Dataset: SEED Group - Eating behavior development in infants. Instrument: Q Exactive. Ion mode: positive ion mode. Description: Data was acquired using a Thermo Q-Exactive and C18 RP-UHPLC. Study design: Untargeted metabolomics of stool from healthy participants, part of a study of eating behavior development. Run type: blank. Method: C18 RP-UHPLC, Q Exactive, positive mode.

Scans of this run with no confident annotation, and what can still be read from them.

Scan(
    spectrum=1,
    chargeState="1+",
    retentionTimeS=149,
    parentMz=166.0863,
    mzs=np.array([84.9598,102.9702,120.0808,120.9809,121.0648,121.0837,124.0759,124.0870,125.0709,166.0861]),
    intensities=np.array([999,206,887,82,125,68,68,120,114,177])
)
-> The ion is C9H12NO2+.

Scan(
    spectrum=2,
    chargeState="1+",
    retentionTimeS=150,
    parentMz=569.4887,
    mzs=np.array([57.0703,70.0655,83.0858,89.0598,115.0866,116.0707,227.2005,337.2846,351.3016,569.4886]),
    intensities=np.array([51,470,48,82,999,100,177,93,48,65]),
    ion=["C4H9+","C4H8N+","C6H11+","","C5H11N2O+","C5H10NO2+","C14H27O2+","C20H37N2O2+","C21H39N2O2+","C33H65N2O5+ (precursor)"]
)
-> Likely formula C33H64N2O5 ([M+H]+, ion C33H65N2O5+).
Ranked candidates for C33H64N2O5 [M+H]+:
0.08 CCCCCCCCCCCCC(=O)OC(CCCCCCCCCCCC)CC(=O)NC(CCCN)C(=O)O (in silico)
0.06 CCCCCCCCCCCCCC(=O)OC(CCCCCC)CCCCCCC(=O)NC(CCCN)C(=O)O
0.86 not listed

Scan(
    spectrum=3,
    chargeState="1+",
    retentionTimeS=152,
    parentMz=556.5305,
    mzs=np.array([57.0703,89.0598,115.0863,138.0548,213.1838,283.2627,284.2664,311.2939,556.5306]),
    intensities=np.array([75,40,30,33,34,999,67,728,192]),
    ion=["C4H9+","","","","","C18H35O2+","","C20H39O2+","C34H70NO4+ (precursor)"]
)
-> Ion formula probably C34H70NO4+.

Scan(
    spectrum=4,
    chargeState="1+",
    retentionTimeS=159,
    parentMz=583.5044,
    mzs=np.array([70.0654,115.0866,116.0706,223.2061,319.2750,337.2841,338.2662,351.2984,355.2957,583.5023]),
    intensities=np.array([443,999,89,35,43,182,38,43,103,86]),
    ion=["C4H8N+","C5H11N2O+","C5H10NO2+","","C20H35N2O+","C20H37N2O2+","","","C20H39N2O3+","C34H67N2O5+ (precursor)"]
)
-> Likely formula C34H66N2O5 ([M+H]+, ion C34H67N2O5+).
Ranked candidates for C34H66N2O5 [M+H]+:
0.08 CCCCCCCCCCCCCC(=O)OC(CCCCCCCCCCCC)CC(=O)NC(CCCN)C(=O)O (in silico)
0.04 5-amino-2-(8-tridecanoyloxyhexadecanoylamino)pentanoic acid, CCCCCCCCCCCCC(=O)OC(CCCCCCCC)CCCCCCC(=O)NC(CCCN)C(=O)O
0.04 5-amino-2-(9-dodecanoyloxyheptadecanoylamino)pentanoic acid, CCCCCCCCCCCC(=O)OC(CCCCCCCC)CCCCCCCC(=O)NC(CCCN)C(=O)O
0.84 not listed

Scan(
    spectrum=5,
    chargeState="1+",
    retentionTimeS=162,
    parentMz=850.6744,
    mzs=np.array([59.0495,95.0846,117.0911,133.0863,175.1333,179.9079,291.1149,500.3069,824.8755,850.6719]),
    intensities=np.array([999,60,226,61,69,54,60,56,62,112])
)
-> Small ions: 133.0863 C6H13O3+, 117.0911 C6H13O2+, 59.0495 C3H7O+. Formula: undetermined. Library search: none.

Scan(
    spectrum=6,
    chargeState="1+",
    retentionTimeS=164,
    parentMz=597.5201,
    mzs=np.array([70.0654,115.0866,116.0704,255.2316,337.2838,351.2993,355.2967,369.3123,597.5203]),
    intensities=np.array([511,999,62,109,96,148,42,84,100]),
    ion=["C4H8N+","C5H11N2O+","C5H10NO2+","C16H31O2+","","","","","C35H69N2O5+ (precursor)"]
)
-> Likely formula C35H68N2O5 ([M+H]+, ion C35H69N2O5+).
Ranked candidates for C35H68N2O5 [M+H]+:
0.10 CCCCCCCCCCCCC(CC(=O)NC(CCCN)C(=O)O)OC(=O)CCCCCCCCCCCC(C)C (in silico)
0.05 CC(C)CCCCCCCCCCCC(=O)OC(CCCCCCCCCC(C)C)CC(=O)NC(CCCN)C(=O)O (in silico)
0.03 CCCCCCCCCCCCCCC(=O)OC(CCCCCCC)CCCCCCC(=O)NC(CCCN)C(=O)O
0.03 5-amino-2-(9-undecanoyloxynonadecanoylamino)pentanoic acid, CCCCCCCCCCC(=O)OC(CCCCCCCCCC)CCCCCCCC(=O)NC(CCCN)C(=O)O
0.79 not listed

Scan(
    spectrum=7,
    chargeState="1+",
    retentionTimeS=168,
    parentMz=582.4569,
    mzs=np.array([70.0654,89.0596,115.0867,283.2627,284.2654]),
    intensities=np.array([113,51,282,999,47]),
    ion=["","C4H9O2+","","C18H35O2+",""]
)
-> Likely CCCCCCCCCCCCCCCC(=O)OCCOCCOCCOCCOCCOCCOCCO or a close isomer (C30H60O9, [M+NH4]+).
Ranked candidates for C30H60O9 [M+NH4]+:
0.71 CCCCCCCCCCCCCCCC(=O)OCCOCCOCCOCCOCCOCCOCCO
0.29 not listed

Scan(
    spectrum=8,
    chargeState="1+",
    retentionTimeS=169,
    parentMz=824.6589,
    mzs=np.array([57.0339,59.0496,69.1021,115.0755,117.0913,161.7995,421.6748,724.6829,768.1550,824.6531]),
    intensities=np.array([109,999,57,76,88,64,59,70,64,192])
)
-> Small ions: 117.0913 C6H13O2+, 115.0755 C6H11O2+, 59.0496 C3H7O+, 57.0339 C3H5O+. Formula: undetermined. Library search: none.

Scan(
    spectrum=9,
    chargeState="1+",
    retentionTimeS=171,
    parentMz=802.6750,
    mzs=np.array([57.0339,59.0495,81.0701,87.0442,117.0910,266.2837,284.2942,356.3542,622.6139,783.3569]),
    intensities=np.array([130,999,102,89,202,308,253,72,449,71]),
    ion=["C3H5O+","C3H7O+","C6H9+","C4H7O2+","C6H13O2+","C18H36N+","C18H38NO+","","C40H80NO3+ (C6H12O6 lost)",""]
)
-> Ion formula probably C46H92NO9+.

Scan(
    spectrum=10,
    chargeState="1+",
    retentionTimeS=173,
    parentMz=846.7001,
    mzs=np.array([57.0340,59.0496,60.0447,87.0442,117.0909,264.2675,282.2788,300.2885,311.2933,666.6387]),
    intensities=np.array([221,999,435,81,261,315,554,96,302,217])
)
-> Neutral losses: C6H12O6 to 666.6387. Small ions: 117.0909 C6H13O2+, 87.0442 C4H7O2+, 60.0447 C2H6NO+, 59.0496 C3H7O+. Formula: undetermined. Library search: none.

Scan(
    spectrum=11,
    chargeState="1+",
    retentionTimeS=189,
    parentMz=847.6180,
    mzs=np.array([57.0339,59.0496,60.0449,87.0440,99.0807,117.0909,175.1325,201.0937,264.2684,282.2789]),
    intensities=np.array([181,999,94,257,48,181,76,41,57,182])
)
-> Small ions: 117.0909 C6H13O2+, 87.0440 C4H7O2+, 59.0496 C3H7O+, 57.0339 C3H5O+. Formula: undetermined. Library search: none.

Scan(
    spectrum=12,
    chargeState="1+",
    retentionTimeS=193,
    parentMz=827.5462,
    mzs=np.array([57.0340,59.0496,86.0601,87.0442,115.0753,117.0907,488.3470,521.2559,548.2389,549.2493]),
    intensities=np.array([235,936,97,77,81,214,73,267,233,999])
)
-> Small ions: 117.0907 C6H13O2+, 115.0753 C6H11O2+, 87.0442 C4H7O2+, 86.0601 C4H8NO+, 59.0496 C3H7O+. Formula: undetermined. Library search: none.

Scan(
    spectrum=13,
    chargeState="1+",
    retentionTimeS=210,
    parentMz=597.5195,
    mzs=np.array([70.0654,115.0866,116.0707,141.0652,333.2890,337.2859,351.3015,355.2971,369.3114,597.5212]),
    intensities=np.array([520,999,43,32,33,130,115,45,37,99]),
    ion=["C4H8N+","C5H11N2O+","C5H10NO2+","","","C20H37N2O2+","C21H39N2O2+","","","C35H69N2O5+ (precursor)"]
)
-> Likely formula C35H68N2O5 ([M+H]+, ion C35H69N2O5+).
Ranked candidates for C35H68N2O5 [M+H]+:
0.10 CCCCCCCCCCCCC(CC(=O)NC(CCCN)C(=O)O)OC(=O)CCCCCCCCCCCC(C)C (in silico)
0.05 CC(C)CCCCCCCCCCCC(=O)OC(CCCCCCCCCC(C)C)CC(=O)NC(CCCN)C(=O)O (in silico)
0.03 CCCCCCCCCCCCCCC(=O)OC(CCCCCCC)CCCCCCC(=O)NC(CCCN)C(=O)O
0.03 5-amino-2-(9-undecanoyloxynonadecanoylamino)pentanoic acid, CCCCCCCCCCC(=O)OC(CCCCCCCCCC)CCCCCCCC(=O)NC(CCCN)C(=O)O
0.79 not listed

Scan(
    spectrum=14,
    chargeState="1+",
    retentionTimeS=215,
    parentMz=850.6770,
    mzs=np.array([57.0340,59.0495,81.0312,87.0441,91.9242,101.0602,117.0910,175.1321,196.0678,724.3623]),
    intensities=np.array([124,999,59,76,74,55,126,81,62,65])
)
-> Small ions: 117.0910 C6H13O2+, 101.0602 C5H9O2+, 87.0441 C4H7O2+, 59.0495 C3H7O+, 57.0340 C3H5O+. Formula: undetermined. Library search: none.

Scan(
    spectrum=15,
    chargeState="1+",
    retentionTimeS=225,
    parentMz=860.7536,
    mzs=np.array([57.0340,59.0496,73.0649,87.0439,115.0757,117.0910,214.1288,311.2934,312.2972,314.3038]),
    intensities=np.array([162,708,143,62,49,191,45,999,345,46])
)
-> Small ions: 117.0910 C6H13O2+, 87.0439 C4H7O2+, 73.0649 C4H9O+, 59.0496 C3H7O+. Formula: undetermined. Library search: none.
